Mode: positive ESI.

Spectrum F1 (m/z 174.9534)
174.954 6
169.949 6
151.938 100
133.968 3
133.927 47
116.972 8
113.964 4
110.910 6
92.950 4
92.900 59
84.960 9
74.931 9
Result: Reads as inorganic or metal-containing ion. It comes off at 0.3 min.

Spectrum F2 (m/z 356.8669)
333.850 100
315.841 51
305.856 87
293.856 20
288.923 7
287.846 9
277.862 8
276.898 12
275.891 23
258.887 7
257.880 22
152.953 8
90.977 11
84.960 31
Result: Reads as inorganic or metal-containing ion. It comes off at 0.4 min.

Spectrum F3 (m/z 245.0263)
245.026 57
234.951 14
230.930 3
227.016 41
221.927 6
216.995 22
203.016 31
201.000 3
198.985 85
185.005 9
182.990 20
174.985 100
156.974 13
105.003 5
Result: Candidate ion formulas, none certain: C13H9O3S+, score 0.55; C5H13N2O5S2+, score 0.11. Top candidate: [M+H]+ of C13H8O3S. Under C13H9O3S+: fragment formulas: 227.016 C13H7O2S+, 203.016 C11H7O2S+. Neutral losses: H2O to 227.016, C2H4 to 216.995, C2H2O to 203.016, C2H6O to 198.985. It comes off at 1.2 min.

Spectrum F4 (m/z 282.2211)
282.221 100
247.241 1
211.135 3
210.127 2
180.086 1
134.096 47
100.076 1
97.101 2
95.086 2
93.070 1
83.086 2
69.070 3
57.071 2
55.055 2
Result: [M+H]+ of C20H27N; best candidate, uncertain: N-phenyl-4-(2,4,4-trimethylpentan-2-yl)aniline, CC(C)(C)CC(C)(C)c1ccc(Nc2ccccc2)cc1. It comes off at 8.2 min.
Chance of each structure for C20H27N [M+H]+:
  N-phenyl-4-(2,4,4-trimethylpentan-2-yl)aniline, CC(C)(C)CC(C)(C)c1ccc(Nc2ccccc2)cc1: 0.54
  DBDPA, CC(C)(C)c1ccc(Nc2ccc(C(C)(C)C)cc2)cc1: 0.10
  4-(2-methylheptan-2-yl)-N-phenylaniline, CCCCCC(C)(C)c1ccc(Nc2ccccc2)cc1: 0.06
  other: 0.30
Peak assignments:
  282.221 precursor
  210.127 C15H16N+ (C5H12 lost)
  134.096 C9H12N+
  97.101 C7H13+
  95.086 C7H11+
  83.086 C6H11+
  69.070 C5H9+
  57.071 C4H9+

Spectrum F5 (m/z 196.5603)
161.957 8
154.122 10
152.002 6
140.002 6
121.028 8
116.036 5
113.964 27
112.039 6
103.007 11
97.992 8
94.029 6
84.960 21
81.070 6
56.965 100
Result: Unassigned. It comes off at 4.3 min.

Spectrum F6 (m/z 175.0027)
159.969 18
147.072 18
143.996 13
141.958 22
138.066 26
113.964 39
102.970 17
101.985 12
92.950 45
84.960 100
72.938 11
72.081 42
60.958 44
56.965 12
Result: Reads as inorganic or metal-containing ion. It comes off at 3.4 min.

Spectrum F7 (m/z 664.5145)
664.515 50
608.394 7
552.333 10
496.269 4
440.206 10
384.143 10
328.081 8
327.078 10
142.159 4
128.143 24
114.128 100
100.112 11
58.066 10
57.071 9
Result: Best ion formula, uncertain: C39H70NO7+. It comes off at 9.7 min.
Peak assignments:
  664.515 precursor
  142.159 C9H20N+
  128.143 C8H18N+
  114.128 C7H16N+
  100.112 C6H14N+
  58.066 C3H8N+
  57.071 C4H9+

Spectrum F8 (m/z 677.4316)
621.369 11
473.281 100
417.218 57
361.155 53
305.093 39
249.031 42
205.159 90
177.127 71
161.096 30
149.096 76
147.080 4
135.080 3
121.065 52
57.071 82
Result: Ion C42H62O5P+, likely [M+H]+ of C42H61O5P; structure open. It comes off at 9.8 min.
Chance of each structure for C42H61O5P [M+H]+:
  Cc1cc(CCCOP2(=O)Oc3c(cc(C(C)(C)C)cc3C(C)(C)C)-c3cc(C(C)(C)C)cc(C(C)(C)C)c3O2)cc(C(C)(C)C)c1O: 0.18
  other: 0.82
Peak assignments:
  621.369 C38H54O5P+ (C4H8 lost)
  473.281 C28H42O4P+
  417.218 C24H34O4P+
  361.155 C20H26O4P+
  305.093 C16H18O4P+
  249.031 C12H10O4P+
  205.159 C14H21O+
  177.127 C12H17O+
  161.096 C11H13O+
  149.096 C10H13O+
  121.065 C8H9O+
  57.071 C4H9+

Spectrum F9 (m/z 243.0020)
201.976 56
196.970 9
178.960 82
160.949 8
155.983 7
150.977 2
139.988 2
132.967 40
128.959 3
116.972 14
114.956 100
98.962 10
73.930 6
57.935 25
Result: Reads as inorganic or metal-containing ion. It comes off at 12.1 min.

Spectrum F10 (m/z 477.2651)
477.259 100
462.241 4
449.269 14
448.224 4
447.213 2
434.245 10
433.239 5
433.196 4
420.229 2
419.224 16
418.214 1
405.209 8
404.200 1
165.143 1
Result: Candidate ion formulas, none certain: C30H37O5+, score 0.34. Neutral losses: CO to 449.269. It comes off at 9.4 min.

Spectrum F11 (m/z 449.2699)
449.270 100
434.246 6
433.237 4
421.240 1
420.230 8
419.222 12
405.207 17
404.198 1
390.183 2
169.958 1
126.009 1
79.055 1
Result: Ion C30H33N4+, likely [M+H]+ of C30H32N4; structure open. It comes off at 9.1 min.
Peak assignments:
  449.270 precursor
  434.246 C29H30N4+•
  421.240 C28H29N4+ (C2H4 lost)
  420.230 C28H28N4+•
  419.222 C28H27N4+ (C2H6 lost)
  405.207 C27H25N4+ (C3H8 lost)

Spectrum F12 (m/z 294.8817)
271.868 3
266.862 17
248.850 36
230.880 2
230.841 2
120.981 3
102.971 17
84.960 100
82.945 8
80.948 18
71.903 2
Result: Reads as inorganic or metal-containing ion. It comes off at 0.3 min.

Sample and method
Mass spectrometer: Q Exactive Plus
This injection: method: C18 reverse phase, positive mode, Q Exactive Plus; setting: city: Ladera Ranch; extract: methanol/dichloromethane/ethyl acetate/acetonitrile 1:1:1:1; state: CA; material: backyard soil
Data set: Universtiy of Oklahoma USA soils 2019
Repository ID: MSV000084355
